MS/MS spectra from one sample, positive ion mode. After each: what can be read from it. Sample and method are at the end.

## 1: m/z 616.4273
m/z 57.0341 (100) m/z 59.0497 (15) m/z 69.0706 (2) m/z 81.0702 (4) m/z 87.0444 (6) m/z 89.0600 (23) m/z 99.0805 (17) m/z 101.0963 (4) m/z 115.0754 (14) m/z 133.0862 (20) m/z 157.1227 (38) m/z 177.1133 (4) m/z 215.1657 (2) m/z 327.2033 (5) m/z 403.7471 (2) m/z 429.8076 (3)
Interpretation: Ion formula probably C29H62NO12+. This spectrum alone may not be enough to confirm it. RT = 507 s.
Annotated peaks: 157.1227 = C9H17O2+; 133.0862 = C6H13O3+; 115.0754 = C6H11O2+; 101.0963 = C6H13O+; 99.0805 = C6H11O+; 89.0600 = C4H9O2+; 87.0444 = C4H7O2+; 81.0702 = C6H9+; 59.0497 = C3H7O+; 57.0341 = C3H5O+

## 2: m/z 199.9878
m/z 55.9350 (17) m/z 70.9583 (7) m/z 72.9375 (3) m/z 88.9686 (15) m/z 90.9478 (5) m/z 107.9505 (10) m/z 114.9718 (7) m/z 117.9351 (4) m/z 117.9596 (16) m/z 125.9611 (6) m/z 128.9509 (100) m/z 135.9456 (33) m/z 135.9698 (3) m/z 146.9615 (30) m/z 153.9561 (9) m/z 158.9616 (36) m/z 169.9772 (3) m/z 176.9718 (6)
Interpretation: Reads as inorganic or metal-containing ion. RT = 511 s

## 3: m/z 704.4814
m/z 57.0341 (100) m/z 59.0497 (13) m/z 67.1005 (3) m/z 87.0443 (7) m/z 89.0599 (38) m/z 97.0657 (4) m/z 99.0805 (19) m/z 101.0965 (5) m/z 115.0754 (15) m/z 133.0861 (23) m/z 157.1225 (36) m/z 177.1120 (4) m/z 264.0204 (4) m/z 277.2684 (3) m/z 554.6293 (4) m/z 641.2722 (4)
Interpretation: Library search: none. Tentative formulas, best first: C33H70NO14+ (84% of fragment height). Low-mass fragments fit 157.1225 C9H17O2+, 133.0861 C6H13O3+, 115.0754 C6H11O2+, 101.0965 C6H13O+, 99.0805 C6H11O+, 89.0599 C4H9O2+, 87.0443 C4H7O2+, 59.0497 C3H7O+, 57.0341 C3H5O+. RT = 515 s

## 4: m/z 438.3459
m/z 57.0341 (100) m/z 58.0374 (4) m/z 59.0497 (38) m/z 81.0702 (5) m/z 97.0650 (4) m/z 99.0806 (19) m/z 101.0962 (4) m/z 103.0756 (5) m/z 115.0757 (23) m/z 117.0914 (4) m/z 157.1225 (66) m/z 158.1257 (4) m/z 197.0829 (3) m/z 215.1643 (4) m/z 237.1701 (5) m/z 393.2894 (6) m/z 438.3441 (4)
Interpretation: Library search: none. No formula scored well. Low-mass fragments fit 157.1225 C9H17O2+, 115.0757 C6H11O2+, 99.0806 C6H11O+, 81.0702 C6H9+, 59.0497 C3H7O+, 57.0341 C3H5O+. RT = 521 s

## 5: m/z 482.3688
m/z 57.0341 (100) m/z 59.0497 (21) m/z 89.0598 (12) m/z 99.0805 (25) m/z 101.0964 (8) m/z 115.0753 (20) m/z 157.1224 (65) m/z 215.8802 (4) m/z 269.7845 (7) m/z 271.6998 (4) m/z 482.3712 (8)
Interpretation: Ion C24H52NO8+, likely [M+NH4]+ of C24H48O8; structure open. Likely class: Organooxygen compounds. RT = 521 s.
Ranked candidates for C24H48O8 [M+NH4]+: 0.22 C=CCOCC(C)OCC(C)OCC(C)OCC(C)OCC(C)OCC(C)OCC(C)O (in silico); 0.78 other
Annotated peaks: 482.3712 = C24H52NO8+ precursor; 157.1224 = C9H17O2+; 115.0753 = C6H11O2+; 101.0964 = C6H13O+; 99.0805 = C6H11O+; 89.0598 = C4H9O2+; 59.0497 = C3H7O+; 57.0341 = C3H5O+

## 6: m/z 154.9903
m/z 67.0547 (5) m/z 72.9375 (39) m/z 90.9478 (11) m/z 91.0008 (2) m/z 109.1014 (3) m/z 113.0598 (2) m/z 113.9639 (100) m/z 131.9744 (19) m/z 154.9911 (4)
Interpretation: Reads as inorganic or metal-containing ion. RT = 521 s

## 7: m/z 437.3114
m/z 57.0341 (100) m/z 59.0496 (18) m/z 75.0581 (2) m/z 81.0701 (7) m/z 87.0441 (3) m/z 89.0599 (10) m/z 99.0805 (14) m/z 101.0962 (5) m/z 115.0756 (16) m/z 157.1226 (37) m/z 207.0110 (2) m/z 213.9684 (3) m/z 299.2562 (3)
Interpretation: Ion C22H45O8+, likely [M+H]+ of C22H44O8; structure open. Likely class: Organooxygen compounds. RT = 524 s.
Ranked candidates for C22H44O8 [M+H]+: 0.17 C=CCOCC(C)OCC(C)OCC(C)OCC(C)OCC(C)OCC(O)COC (in silico); 0.83 other
Annotated peaks: 157.1226 = C9H17O2+; 115.0756 = C6H11O2+; 101.0962 = C6H13O+; 99.0805 = C6H11O+; 89.0599 = C4H9O2+; 81.0701 = C6H9+; 59.0496 = C3H7O+; 57.0341 = C3H5O+

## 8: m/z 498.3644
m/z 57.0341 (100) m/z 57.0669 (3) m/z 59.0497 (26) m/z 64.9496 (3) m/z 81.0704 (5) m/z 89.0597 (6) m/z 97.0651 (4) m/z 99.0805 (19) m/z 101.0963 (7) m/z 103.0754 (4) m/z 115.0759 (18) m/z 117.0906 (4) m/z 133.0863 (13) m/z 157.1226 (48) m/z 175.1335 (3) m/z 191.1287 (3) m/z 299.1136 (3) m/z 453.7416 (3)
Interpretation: Ion C24H52NO9+, likely [M+NH4]+ of C24H48O9; structure open. RT = 526 s.
Ranked candidates for C24H48O9 [M+NH4]+: 0.17 C=CCOCC(C)OCC(C)OCC(C)OCC(C)OCC(C)OCCOCCOCCO (in silico); 0.83 other
Annotated peaks: 157.1226 = C9H17O2+; 133.0863 = C6H13O3+; 117.0906 = C6H13O2+; 115.0759 = C6H11O2+; 103.0754 = C5H11O2+; 101.0963 = C6H13O+; 99.0805 = C6H11O+; 97.0651 = C6H9O+; 89.0597 = C4H9O2+; 81.0704 = C6H9+; 59.0497 = C3H7O+; 57.0341 = C3H5O+

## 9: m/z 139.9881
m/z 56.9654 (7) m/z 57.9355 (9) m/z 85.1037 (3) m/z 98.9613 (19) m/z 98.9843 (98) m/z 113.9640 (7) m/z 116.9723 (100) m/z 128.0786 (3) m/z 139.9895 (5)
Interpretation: Reads as inorganic or metal-containing ion. RT = 526 s

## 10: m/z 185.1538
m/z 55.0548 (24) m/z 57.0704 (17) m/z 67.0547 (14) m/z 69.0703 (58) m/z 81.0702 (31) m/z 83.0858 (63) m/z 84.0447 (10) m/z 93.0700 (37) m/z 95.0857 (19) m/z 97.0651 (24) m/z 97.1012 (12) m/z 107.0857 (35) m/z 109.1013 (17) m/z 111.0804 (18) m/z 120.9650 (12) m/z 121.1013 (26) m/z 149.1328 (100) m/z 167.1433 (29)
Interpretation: [M+H]+ of C11H20O2; probably delta-Undecalactone, CCCCCCC1CCCC(=O)O1 or a near isomer. RT = 527 s.
Ranked candidates: 0.22 delta-Undecalactone, CCCCCCC1CCCC(=O)O1 as [M+H]+; 0.06 11-hydroxyundecanoic acid, O=C(O)CCCCCCCCCCO as [M+H-H2O]+; 0.04 CCCCCCC1(C)CCC(=O)O1 as [M+H]+; 0.68 other
Annotated peaks: 167.1433 = C11H19O+ loss of H2O; 149.1328 = C11H17+ loss of 2 H2O; 121.1013 = C9H13+ loss of C2H8O2; 111.0804 = C7H11O+ loss of C4H10O; 109.1013 = C8H13+ loss of C3H8O2; 107.0857 = C8H11+ loss of C3H10O2; 97.1012 = C7H13+ loss of C4H8O2; 97.0651 = C6H9O+ loss of C5H12O; 95.0857 = C7H11+ loss of C4H10O2; 93.0700 = C7H9+ loss of C4H12O2; 83.0858 = C6H11+ loss of C5H10O2; 81.0702 = C6H9+ loss of C5H12O2; 69.0703 = C5H9+ loss of C6H12O2; 67.0547 = C5H7+ loss of C6H14O2; 57.0704 = C4H9+ loss of C7H12O2; 55.0548 = C4H7+ loss of C7H14O2

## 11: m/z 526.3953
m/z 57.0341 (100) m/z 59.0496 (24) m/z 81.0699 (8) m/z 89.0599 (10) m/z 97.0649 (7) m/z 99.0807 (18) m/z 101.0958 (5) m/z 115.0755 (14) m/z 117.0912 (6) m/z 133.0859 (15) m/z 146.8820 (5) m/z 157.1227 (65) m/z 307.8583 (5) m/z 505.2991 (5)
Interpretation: Ion C26H56NO9+, likely [M+NH4]+ of C26H52O9; structure open. RT = 527 s.
Annotated peaks: 157.1227 = C9H17O2+; 133.0859 = C6H13O3+; 117.0912 = C6H13O2+; 115.0755 = C6H11O2+; 101.0958 = C6H13O+; 99.0807 = C6H11O+; 97.0649 = C6H9O+; 89.0599 = C4H9O2+; 81.0699 = C6H9+; 59.0496 = C3H7O+; 57.0341 = C3H5O+

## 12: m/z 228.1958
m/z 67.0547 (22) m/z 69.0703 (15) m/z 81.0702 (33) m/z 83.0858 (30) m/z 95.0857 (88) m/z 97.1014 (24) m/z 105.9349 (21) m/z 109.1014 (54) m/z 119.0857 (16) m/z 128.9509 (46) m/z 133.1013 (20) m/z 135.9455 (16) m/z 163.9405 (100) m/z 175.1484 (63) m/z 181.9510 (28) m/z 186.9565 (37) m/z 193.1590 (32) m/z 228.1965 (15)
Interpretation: Ion formula C13H26NO2+; adduct and structure open. RT = 527 s.
Annotated peaks: 228.1965 = C13H26NO2+ precursor; 193.1590 = C13H21O+ loss of H2O + NH3; 175.1484 = C13H19+ loss of 2 H2O + NH3; 133.1013 = C10H13+ loss of C3H13NO2; 119.0857 = C9H11+ loss of C4H15NO2; 109.1014 = C8H13+ loss of C5H13NO2; 97.1014 = C7H13+ loss of C6H13NO2; 95.0857 = C7H11+ loss of C6H15NO2; 83.0858 = C6H11+ loss of C7H15NO2; 81.0702 = C6H9+ loss of C7H17NO2; 69.0703 = C5H9+ loss of C8H17NO2; 67.0547 = C5H7+ loss of C8H19NO2

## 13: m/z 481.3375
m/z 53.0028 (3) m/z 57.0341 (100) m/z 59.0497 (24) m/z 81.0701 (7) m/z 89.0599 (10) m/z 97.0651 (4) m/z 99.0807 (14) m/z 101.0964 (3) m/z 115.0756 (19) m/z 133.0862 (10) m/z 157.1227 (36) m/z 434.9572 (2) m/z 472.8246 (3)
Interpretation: Ion formula probably C24H49O9+. RT = 528 s.
Annotated peaks: 157.1227 = C9H17O2+; 133.0862 = C6H13O3+; 115.0756 = C6H11O2+; 99.0807 = C6H11O+; 89.0599 = C4H9O2+; 81.0701 = C6H9+; 59.0497 = C3H7O+; 57.0341 = C3H5O+

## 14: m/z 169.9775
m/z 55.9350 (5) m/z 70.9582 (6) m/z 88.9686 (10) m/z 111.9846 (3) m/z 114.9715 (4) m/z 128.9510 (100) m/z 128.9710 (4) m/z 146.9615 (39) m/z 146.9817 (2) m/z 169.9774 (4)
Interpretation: Reads as inorganic or metal-containing ion. RT = 530 s

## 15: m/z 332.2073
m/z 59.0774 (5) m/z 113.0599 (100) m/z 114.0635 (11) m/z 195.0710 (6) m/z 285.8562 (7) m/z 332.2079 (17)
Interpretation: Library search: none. Tentative formulas, best first: C16H30NO6+ (48% of fragment height). Low-mass fragments fit 113.0599 C6H9O2+. RT = 531 s

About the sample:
Acquired on: Q Exactive
Study design: Common burger ingredients and whole burgers were extracted and profiled by untargeted LC-MS/MS to characterize the food metabolome of a typical human diet. Food types are compared, and two methanol-water ratios were used for some ingredients.
Extract: methanol-water 1:1
Material: Buns
Method: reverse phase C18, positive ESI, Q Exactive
Title: Burger ingredients common human diet
MassIVE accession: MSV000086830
